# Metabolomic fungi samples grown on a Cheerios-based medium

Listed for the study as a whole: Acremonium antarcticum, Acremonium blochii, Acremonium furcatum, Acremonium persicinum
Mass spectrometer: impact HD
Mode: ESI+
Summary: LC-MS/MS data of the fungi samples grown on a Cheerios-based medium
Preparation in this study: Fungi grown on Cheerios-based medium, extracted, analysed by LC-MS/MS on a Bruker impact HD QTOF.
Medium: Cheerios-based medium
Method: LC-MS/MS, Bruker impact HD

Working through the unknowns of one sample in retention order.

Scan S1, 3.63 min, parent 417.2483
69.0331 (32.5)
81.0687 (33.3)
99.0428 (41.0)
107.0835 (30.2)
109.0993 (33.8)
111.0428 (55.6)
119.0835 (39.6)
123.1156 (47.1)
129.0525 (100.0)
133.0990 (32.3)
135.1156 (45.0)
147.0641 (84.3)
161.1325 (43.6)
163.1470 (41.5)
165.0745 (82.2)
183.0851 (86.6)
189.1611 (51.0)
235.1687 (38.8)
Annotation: Candidate ion formulas, none certain: C21H37O8+, score 0.32. Low-mass fragments fit 163.1470 C12H19+.

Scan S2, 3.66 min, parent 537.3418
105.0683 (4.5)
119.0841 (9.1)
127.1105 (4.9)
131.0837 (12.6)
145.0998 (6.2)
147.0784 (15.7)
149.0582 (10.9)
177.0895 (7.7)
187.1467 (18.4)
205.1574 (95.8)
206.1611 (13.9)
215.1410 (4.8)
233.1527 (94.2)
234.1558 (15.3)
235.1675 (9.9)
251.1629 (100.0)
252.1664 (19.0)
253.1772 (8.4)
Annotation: Tentative composition C30H49O8+.
Peak assignments: 105.0683: C8H9+; 119.0841: C9H11+; 127.1105: C8H15O+; 131.0837: C10H11+; 145.0998: C11H13+; 147.0784: C10H11O+; 149.0582: C9H9O2+; 177.0895: C11H13O2+; 187.1467: C14H19+; 205.1574: C14H21O+; 215.1410: C15H19O+; 233.1527: C15H21O2+; 235.1675: C15H23O2+; 251.1629: C15H23O3+; 253.1772: C15H25O3+

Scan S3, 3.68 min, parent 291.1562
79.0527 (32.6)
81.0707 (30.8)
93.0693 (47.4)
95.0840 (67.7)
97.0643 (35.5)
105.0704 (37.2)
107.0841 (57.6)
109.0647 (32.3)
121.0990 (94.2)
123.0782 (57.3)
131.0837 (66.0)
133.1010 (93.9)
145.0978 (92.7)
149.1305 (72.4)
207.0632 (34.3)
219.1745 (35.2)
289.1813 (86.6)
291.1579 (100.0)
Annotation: Precursor loses C6H10O4 to 145.0978. Low-mass fragments fit 93.0693 C7H9+, 81.0707 C6H9+.

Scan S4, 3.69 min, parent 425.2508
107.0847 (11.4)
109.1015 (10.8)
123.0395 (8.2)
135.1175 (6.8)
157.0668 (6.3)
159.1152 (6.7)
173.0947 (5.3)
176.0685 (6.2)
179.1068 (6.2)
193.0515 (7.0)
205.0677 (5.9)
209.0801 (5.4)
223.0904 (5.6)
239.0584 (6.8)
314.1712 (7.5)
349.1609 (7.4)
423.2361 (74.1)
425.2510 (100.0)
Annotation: Low-mass fragments fit 109.1015 C8H13+, 107.0847 C8H11+.

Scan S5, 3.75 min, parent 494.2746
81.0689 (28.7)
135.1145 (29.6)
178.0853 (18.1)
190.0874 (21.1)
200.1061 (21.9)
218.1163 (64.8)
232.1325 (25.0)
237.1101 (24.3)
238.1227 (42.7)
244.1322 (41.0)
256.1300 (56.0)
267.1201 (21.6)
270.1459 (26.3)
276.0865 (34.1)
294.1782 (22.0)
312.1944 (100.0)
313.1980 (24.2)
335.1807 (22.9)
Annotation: Candidate ion formulas, none certain: C26H40NO8+, score 0.18.

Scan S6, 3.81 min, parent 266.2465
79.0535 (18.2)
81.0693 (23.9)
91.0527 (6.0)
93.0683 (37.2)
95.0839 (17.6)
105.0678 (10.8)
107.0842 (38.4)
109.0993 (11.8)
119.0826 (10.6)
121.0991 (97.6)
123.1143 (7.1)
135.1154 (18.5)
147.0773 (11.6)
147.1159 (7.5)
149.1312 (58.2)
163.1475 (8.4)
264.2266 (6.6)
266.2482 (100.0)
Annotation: Tentative composition C17H32NO+.
Peak assignments: 79.0535: C6H7+; 81.0693: C6H9+; 91.0527: C7H7+; 93.0683: C7H9+; 95.0839: C7H11+; 105.0678: C8H9+; 107.0842: C8H11+; 109.0993: C8H13+; 119.0826: C9H11+; 121.0991: C9H13+; 123.1143: C9H15+; 135.1154: C10H15+; 149.1312: C11H17+; 163.1475: C12H19+; 266.2482: precursor

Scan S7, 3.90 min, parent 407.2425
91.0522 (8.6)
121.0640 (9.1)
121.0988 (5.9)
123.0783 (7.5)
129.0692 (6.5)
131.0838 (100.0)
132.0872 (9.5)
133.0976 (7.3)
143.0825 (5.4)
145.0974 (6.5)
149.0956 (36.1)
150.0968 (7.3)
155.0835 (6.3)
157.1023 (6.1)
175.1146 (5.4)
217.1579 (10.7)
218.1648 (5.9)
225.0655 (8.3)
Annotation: Candidate ion formulas, none certain: C24H31N4O2+, score 0.25. Low-mass fragments fit 129.0692 C10H9+.

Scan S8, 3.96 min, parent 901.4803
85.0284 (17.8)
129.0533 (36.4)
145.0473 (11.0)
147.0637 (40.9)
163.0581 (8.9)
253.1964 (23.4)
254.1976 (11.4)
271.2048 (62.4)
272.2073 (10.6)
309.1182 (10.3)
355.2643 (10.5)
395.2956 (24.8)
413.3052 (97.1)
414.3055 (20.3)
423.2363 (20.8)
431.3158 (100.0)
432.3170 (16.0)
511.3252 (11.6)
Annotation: Likely formula C45H72O18 ([M+H]+, ion C45H73O18+).
Peak assignments: 85.0284: C4H5O2+; 129.0533: C6H9O3+; 145.0473: C6H9O4+; 147.0637: C6H11O4+; 163.0581: C6H11O5+; 271.2048: C19H27O+; 309.1182: C12H21O9+; 395.2956: C20H43O7+; 413.3052: C27H41O3+; 423.2363: C23H35O7+; 431.3158: C27H43O4+; 511.3252: C28H47O8+

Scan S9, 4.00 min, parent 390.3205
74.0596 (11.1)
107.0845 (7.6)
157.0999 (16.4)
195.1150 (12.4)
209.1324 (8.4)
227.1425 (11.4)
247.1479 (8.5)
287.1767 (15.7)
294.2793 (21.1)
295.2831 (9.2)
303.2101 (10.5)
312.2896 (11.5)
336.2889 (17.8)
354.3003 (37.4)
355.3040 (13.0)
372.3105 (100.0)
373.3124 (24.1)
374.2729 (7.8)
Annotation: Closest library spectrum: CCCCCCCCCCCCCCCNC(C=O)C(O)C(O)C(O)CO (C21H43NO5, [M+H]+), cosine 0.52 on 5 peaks; too weak to name it. Candidate ion formulas, none certain: C21H44NO5+, score 0.90. The first would be C21H43NO5 as [M+H]+. Assuming C21H44NO5+: main product ions: 372.3105 C21H42NO4+, 354.3003 C21H40NO3+, 336.2889 C21H38NO2+, 312.2896 C19H38NO2+, 294.2793 C19H36NO+, 157.0999 C12H13+, 107.0845 C8H11+, 74.0596 C3H8NO+. Precursor loses H2O to 372.3105, 2 H2O to 354.3003, 3 H2O to 336.2889.

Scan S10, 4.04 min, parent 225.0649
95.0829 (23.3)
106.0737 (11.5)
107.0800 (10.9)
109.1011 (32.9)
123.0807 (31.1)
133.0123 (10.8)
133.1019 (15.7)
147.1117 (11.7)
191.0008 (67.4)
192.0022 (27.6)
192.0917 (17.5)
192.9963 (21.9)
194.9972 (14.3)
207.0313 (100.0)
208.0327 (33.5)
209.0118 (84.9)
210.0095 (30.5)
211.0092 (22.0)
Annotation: Low-mass fragments fit 109.1011 C8H13+.

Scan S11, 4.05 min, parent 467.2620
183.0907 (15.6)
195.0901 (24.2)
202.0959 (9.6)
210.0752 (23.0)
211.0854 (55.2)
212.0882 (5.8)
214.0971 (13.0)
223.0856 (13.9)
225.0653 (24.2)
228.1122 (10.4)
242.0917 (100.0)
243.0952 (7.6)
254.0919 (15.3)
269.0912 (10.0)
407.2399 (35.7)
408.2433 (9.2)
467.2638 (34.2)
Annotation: Precursor loses C2H4O2 to 407.2399.

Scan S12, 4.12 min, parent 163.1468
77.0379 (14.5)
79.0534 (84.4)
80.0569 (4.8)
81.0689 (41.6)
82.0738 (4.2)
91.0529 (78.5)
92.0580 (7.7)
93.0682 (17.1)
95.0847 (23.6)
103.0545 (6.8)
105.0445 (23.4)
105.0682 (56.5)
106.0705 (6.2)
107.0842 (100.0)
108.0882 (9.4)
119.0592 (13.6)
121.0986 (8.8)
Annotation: Tentative composition C12H19+. Possibly formed in the source.
Peak assignments: 77.0379: C6H5+ (C6H14 lost); 79.0534: C6H7+ (C6H12 lost); 81.0689: C6H9+ (C6H10 lost); 91.0529: C7H7+ (C5H12 lost); 93.0682: C7H9+ (C5H10 lost); 95.0847: C7H11+ (C5H8 lost); 105.0682: C8H9+ (C4H10 lost); 107.0842: C8H11+ (C4H8 lost); 121.0986: C9H13+ (C3H6 lost)

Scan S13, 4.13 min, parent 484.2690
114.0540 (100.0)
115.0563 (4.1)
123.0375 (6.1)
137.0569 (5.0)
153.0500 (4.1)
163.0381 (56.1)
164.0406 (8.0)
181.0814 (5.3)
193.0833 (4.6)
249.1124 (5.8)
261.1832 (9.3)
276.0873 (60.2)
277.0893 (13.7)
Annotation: Likely formula C28H37NO6 ([M+H]+, ion C28H38NO6+).
Peak assignments: 114.0540: C5H8NO2+; 137.0569: C8H9O2+; 163.0381: C9H7O3+; 193.0833: C11H13O3+; 261.1832: C17H25O2+

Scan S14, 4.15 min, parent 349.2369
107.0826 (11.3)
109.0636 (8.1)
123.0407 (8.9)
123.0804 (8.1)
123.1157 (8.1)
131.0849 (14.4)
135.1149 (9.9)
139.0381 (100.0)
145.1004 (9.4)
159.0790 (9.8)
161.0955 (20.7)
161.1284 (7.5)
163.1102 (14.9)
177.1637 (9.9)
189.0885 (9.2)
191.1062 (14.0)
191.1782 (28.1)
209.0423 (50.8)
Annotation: Tentative composition C21H33O4+.
Peak assignments: 109.0636: C7H9O+; 123.0804: C8H11O+; 123.1157: C9H15+; 131.0849: C10H11+; 135.1149: C10H15+; 139.0381: C7H7O3+; 145.1004: C11H13+; 159.0790: C11H11O+; 161.0955: C11H13O+; 163.1102: C11H15O+; 177.1637: C13H21+; 189.0885: C12H13O2+; 191.1062: C12H15O2+; 191.1782: C14H23+

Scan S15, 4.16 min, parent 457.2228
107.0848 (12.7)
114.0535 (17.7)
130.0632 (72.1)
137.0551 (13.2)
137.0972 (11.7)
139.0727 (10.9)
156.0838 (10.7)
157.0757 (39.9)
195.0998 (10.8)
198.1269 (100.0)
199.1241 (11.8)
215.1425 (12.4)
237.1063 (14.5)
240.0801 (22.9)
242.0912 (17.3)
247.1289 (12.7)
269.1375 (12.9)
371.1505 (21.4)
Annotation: Tentative composition C26H33O7+. This scan alone may not settle the call.
